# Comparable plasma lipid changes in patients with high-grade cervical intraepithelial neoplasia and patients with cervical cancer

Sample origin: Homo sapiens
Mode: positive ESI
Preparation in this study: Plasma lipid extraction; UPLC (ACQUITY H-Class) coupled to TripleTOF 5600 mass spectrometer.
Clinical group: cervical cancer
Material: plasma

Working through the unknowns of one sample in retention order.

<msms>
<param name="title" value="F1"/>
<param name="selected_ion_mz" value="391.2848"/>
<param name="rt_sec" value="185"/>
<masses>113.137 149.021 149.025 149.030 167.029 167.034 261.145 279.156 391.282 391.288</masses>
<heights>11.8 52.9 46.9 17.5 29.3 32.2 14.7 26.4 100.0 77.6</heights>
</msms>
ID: Tentative composition C24H39O4+.

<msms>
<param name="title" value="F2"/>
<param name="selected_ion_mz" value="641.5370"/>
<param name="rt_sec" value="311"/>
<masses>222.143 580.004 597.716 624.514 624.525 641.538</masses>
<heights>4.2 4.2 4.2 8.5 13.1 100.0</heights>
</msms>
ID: Reads as inorganic or metal-containing ion. Confidence 0.65.

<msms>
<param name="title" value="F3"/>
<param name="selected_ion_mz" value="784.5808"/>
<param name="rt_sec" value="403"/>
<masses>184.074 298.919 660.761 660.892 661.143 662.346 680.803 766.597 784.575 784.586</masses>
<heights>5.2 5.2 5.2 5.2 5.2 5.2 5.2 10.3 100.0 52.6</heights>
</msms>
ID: Tentative composition C44H83NO8P+.
